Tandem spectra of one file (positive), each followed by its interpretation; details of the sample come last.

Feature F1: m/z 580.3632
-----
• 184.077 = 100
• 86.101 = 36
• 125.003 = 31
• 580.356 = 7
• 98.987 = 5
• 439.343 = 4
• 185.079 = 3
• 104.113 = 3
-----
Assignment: Ion C28H55NO9P+, likely [M+H]+ of C28H54NO9P; structure open. tR 283 s.

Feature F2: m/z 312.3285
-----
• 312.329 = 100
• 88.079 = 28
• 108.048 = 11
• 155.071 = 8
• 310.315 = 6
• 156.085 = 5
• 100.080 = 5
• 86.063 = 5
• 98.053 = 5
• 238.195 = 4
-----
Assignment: Ion formula probably C20H42NO+. This scan alone may not settle the call. tR 273 s.

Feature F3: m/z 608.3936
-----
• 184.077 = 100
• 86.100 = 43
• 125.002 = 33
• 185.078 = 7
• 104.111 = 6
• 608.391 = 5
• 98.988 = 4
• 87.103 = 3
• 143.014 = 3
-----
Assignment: Tentatively the lipid PC 22:1;O (C30H58NO9P, [M+H]+). tR 271 s.

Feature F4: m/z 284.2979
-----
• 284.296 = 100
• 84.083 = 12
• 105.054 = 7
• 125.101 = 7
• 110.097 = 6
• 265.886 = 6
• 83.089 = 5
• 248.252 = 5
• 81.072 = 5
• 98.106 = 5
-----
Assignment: The ion is C18H38NO+. This scan alone may not settle the call. tR 286 s.

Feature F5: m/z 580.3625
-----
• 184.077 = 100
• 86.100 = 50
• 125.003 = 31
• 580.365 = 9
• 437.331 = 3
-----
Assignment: Ion C28H55NO9P+, likely [M+H]+ of C28H54NO9P; structure open. Class: Glycerophospholipids. tR 272 s.

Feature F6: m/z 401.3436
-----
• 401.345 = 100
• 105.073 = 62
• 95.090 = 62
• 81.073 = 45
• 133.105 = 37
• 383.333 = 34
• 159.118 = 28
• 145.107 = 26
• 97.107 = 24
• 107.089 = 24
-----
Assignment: Precursor loses H2O to 383.333. tR 264 s.

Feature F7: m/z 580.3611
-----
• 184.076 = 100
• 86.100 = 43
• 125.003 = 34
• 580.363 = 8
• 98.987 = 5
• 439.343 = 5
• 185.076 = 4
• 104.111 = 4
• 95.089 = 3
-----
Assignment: Ion formula probably C28H55NO9P+. This scan alone may not settle the call. tR 265 s.
Fragment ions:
  439.343 C26H47O5+
  580.363 precursor

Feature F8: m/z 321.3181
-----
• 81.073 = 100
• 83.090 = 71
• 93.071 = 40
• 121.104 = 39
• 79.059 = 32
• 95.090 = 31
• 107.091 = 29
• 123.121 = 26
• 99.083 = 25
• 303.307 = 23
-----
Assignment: Precursor loses H2O to 303.307. tR 288 s.

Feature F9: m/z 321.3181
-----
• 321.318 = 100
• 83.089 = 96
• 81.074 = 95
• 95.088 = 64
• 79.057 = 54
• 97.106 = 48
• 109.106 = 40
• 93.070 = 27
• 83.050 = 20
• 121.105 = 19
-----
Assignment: Ion formula probably C22H41O+. This scan alone may not settle the call. Much of the strong signal is not assigned to this ion. tR 286 s.

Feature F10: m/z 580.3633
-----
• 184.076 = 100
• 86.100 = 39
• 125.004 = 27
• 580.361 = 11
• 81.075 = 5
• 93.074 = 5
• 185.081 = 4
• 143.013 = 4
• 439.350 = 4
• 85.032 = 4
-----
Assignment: Ion C28H55NO9P+, likely [M+H]+ of C28H54NO9P; structure open. tR 280 s.

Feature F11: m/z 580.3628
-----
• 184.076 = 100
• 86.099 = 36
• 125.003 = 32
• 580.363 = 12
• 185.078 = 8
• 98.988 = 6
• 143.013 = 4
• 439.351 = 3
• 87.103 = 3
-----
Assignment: Ion C28H55NO9P+, likely [M+H]+ of C28H54NO9P; structure open. tR 267 s.

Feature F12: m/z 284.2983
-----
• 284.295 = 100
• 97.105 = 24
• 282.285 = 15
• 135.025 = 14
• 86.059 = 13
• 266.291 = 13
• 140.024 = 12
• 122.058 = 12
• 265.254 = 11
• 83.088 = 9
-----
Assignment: Ion formula probably C18H38NO+. This scan alone may not settle the call. tR 284 s.

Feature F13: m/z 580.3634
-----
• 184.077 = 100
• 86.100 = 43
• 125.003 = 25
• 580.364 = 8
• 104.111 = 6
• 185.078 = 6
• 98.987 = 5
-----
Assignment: Tentatively the lipid PC 20:1;O (C28H54NO9P, [M+H]+). This scan alone may not settle the call. tR 264 s.

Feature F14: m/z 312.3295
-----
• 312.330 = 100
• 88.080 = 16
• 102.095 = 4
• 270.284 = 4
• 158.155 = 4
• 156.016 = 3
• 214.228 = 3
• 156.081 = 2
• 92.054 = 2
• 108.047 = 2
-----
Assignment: Unknown. tR 278 s.

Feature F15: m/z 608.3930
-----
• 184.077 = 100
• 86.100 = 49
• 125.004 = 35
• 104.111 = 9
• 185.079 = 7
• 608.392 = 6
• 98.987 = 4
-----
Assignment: Tentatively the lipid PC 22:1;O (C30H58NO9P, [M+H]+). tR 269 s.

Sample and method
Organism: Mus musculus
Instrument: maXis
Sample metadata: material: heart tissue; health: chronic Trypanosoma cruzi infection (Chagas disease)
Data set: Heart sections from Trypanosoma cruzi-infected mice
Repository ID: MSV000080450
